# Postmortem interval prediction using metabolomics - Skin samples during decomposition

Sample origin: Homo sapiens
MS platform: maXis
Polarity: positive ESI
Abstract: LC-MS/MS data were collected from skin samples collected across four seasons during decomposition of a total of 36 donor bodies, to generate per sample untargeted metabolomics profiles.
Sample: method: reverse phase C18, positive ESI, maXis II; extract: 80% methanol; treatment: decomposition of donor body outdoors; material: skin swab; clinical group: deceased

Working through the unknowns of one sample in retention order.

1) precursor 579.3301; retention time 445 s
180.9907:63[C4H6O6P+] 188.9950:6[C6H6O5P+] 191.0106:7[C6H8O5P+] 216.9902:16[C7H6O6P+] 217.9877:5 219.0114:10 235.0009:44 237.0519:11[C8H14O6P+] 244.9848:26[C8H6O7P+] 262.9964:100 263.9992:9 267.1565:8[C15H23O4+] 275.0703:6 291.0585:6 293.1167:5 319.0500:10 337.1047:9[C13H22O8P+] 349.1807:7[C16H30O6P+] 393.1380:8 449.1942:37[C20H34O9P+] 450.2048:8 505.2587:49[C24H42O9P+ (C4H10O lost)] 506.2668:13 507.2614:6 523.2704:23[C24H44O10P+ (C4H8 lost)] 524.2687:7 577.3952:6 579.3284:85[C28H52O10P+ (precursor)]
Result: Tentative composition C28H52O10P+. Confidence 0.67.

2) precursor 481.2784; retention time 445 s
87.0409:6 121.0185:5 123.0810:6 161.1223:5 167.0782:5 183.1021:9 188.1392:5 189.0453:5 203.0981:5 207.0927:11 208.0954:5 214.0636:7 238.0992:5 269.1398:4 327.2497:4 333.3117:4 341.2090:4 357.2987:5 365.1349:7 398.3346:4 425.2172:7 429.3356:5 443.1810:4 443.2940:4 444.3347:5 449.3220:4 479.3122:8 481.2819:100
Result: Tentative composition C24H42NaO8+. This ion alone may not settle the call.

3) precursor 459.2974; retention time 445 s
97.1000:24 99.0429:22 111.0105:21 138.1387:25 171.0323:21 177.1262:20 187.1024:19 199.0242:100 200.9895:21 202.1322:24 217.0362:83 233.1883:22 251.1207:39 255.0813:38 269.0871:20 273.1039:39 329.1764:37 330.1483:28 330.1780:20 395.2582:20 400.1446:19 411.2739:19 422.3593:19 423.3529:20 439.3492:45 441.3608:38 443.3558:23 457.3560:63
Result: Tentative composition C24H43O8+. A better scan would help confirm this. Much of the strong signal is not assigned to this ion.

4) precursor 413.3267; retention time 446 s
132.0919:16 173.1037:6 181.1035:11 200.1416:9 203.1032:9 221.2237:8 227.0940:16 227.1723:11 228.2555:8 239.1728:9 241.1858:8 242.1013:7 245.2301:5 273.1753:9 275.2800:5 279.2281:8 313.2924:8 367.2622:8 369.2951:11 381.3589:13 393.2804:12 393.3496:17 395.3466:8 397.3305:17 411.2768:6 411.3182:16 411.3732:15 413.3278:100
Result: Tentative composition C22H46NaO5+. This ion alone may not settle the call.

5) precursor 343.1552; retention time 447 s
95.0886:3 105.0088:5 105.0326:18[C7H5O+] 106.0367:3 106.9531:3 107.0457:5 111.1143:4 163.0161:2 163.0749:100[C10H11O2+] 164.0744:25 177.1032:3 183.1731:3 203.2310:4 221.1118:5 267.1077:3 325.2647:3 326.2781:3 341.1221:3 341.2681:8 341.3084:3
Result: [M+H]+ of C20H22O5; best candidate, uncertain: Di(propylene glycol) dibenzoate, CC(COCC(C)OC(=O)c1ccccc1)OC(=O)c1ccccc1. A better scan would help confirm this. Confidence 0.50.
Ranked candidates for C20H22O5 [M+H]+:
- Di(propylene glycol) dibenzoate, CC(COCC(C)OC(=O)c1ccccc1)OC(=O)c1ccccc1 50%
- 2-(2-benzoyloxypropoxy)propyl benzoate, CC(COC(=O)c1ccccc1)OCC(C)OC(=O)c1ccccc1 9%
- 3-(3-benzoyloxypropoxy)propyl benzoate, O=C(OCCCOCCCOC(=O)c1ccccc1)c1ccccc1 7%
- something else 34%

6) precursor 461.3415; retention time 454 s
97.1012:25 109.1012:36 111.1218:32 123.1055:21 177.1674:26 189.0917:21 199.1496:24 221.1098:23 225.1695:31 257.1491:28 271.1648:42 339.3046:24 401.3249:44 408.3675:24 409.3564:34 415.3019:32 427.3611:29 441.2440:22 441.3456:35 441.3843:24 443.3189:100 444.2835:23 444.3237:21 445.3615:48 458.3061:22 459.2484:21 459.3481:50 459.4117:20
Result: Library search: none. Formula: undetermined. Precursor loses C2H6O to 415.3019, C2H4O2 to 401.3249. Fragments with one fitting formula: 97.1012 C7H13+.

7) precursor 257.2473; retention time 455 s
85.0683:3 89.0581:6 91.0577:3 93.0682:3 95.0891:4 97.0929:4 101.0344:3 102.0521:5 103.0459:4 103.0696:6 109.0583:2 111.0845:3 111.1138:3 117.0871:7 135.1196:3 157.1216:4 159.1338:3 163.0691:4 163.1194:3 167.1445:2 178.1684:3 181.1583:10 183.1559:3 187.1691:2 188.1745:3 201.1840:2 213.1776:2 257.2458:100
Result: Tentative composition C16H33O2+.

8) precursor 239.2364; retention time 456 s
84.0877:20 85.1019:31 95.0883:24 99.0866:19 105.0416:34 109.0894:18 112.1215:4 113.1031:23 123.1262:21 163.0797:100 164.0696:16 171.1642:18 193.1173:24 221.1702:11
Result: Tentative composition C16H31O+. A better scan would help confirm this. Much of the strong signal is not assigned to this ion.

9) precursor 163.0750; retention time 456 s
83.0867:21 105.0333:27[C7H5O+ (C3H6O lost)] 163.0752:100[C10H11O2+ (precursor)]
Result: Composition C10H11O2+; not identified further. A better scan would help confirm this. Confidence 0.97.
Ranked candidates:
- Allyl benzoate, C=CCOC(=O)c1ccccc1 as [M+H]+ 16%
- Benzoylacetone, CC(=O)CC(=O)c1ccccc1 as [M+H]+ 14%
- 3-hydroxypropyl benzoate, O=C(OCCCO)c1ccccc1 as [M+H-H2O]+ 4%
- something else 66%

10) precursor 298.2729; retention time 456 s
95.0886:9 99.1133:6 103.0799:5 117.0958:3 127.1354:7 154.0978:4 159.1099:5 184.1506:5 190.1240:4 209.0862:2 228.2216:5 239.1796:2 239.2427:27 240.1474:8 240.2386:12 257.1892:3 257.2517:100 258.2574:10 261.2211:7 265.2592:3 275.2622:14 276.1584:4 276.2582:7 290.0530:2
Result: Tentative composition C18H36NO2+. A better scan would help confirm this. Much of the strong signal is not assigned to this ion.

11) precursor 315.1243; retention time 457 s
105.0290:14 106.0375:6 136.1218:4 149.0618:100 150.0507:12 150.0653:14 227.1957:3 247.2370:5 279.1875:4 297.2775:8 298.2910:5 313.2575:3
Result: Tentative composition C18H19O5+. A better scan would help confirm this. Much of the strong signal is not assigned to this ion.

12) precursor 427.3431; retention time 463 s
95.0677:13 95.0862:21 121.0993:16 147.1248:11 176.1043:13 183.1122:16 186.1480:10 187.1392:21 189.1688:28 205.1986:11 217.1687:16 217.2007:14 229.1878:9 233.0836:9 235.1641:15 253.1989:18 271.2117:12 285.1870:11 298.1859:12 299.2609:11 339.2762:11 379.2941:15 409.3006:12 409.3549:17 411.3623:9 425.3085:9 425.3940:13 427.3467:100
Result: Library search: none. Formula: undetermined. Fragments with one fitting formula: 147.1248 C5H15N4O+, 95.0862 C7H11+.

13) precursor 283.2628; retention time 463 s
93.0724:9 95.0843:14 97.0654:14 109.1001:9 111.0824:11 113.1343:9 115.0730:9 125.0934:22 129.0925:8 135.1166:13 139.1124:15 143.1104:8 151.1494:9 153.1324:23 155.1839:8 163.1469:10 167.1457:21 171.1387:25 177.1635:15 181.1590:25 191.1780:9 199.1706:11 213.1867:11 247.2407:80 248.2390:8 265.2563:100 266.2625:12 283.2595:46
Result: Composition C18H35O2+; not identified further.

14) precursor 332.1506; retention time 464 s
105.0286:35 145.0617:12 149.0597:100[C9H9O2+] 165.0627:5 208.1254:13 235.1579:19 307.2473:5
Result: Tentative composition C18H22NO5+. A better scan would help confirm this. Confidence 0.81.
Ranked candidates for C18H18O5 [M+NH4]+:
- Diethylene glycol dibenzoate, O=C(OCCOCCOC(=O)c1ccccc1)c1ccccc1 30%
- something else 70%

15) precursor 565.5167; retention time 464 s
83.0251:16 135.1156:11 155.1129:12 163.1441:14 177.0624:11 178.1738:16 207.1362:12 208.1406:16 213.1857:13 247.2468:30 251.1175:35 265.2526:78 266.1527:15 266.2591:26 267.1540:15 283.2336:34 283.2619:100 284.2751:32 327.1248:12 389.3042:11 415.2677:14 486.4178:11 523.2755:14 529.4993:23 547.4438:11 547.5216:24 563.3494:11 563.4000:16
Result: Tentative composition C36H69O4+. Much of the strong signal is not assigned to this ion.

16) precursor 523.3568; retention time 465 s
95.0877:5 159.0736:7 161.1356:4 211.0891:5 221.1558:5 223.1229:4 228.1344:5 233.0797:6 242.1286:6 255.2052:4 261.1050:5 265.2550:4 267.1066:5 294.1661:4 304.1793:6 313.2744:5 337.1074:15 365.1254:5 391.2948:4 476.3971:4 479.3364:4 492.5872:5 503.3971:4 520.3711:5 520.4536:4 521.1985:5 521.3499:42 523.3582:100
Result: Composition C28H52NaO7+; not identified further. This ion alone may not settle the call.

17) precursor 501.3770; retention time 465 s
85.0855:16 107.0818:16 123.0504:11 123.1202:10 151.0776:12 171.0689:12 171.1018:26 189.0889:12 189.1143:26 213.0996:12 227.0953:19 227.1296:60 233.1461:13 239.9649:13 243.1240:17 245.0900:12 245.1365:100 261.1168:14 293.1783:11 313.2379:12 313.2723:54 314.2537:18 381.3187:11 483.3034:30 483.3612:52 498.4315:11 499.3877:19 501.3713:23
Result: Composition C28H53O7+; not identified further. A better scan would help confirm this.

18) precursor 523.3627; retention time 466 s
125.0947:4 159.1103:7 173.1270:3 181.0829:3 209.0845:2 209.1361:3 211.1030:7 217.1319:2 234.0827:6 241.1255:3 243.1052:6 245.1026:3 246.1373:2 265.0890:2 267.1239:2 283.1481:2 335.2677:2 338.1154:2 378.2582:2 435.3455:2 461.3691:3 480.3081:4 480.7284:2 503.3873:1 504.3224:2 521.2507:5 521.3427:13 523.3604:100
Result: Composition C28H52NaO7+; not identified further. This ion alone may not settle the call.

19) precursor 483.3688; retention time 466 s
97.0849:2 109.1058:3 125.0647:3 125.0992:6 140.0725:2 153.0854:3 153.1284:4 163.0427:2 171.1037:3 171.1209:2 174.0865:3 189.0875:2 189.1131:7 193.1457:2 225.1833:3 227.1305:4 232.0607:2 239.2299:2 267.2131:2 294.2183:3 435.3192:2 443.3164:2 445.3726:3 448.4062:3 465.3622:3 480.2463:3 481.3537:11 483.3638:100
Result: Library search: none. Formula: undetermined. Precursor loses H2O to 465.3622.
